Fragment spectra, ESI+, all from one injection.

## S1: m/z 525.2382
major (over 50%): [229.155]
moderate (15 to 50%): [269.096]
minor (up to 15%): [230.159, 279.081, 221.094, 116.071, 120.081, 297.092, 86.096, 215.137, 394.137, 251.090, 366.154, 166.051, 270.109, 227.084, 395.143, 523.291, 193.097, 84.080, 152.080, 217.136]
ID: Small ions: 116.071 C5H10NO2+, 86.096 C5H12N+. No formula scored well. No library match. It comes off at 186 s.

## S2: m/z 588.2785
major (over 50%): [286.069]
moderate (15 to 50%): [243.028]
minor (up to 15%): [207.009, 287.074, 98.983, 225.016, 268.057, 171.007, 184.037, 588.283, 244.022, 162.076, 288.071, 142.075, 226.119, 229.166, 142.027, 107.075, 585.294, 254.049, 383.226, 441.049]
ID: Formula candidates: C29H43NNaO10+ (94% of fragment height). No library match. It comes off at 219 s.

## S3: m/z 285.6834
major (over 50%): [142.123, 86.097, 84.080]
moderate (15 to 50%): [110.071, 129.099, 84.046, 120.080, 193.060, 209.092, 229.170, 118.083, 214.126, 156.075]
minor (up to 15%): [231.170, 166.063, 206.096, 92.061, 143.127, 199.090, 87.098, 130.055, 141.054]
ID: Small ions: 84.080 C5H10N+. No formula scored well. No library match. It comes off at 78 s.

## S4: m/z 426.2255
major (over 50%): [285.208 [C16H29O4+]]
moderate (15 to 50%): [286.212, 257.219]
minor (up to 15%): [360.706, 424.232, 226.217 [C14H28NO+], 263.180, 89.058, 325.975, 400.229, 97.028 [C5H5O2+], 194.150, 249.200, 179.000, 204.873, 322.093, 182.049, 97.098, 313.222, 169.084, 280.136, 350.173]
ID: Ion formula probably C18H37NO8P+. Class: Glycerophospholipids. Confidence 0.75. It comes off at 224 s.

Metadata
Source given for the study: Homo sapiens
MS platform: maXis
Study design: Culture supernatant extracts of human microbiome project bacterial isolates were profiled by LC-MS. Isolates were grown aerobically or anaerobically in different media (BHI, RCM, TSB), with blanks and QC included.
Run details: medium: tryptic soy broth; setting: anaerobic; method: C18 reverse phase, positive ESI, maXis Impact HD; strain: Anaerostipes sp. 3 2 56FAA; extract: SPE, 100% methanol elution; material: culture supernatant
Project: HMP cultures full set
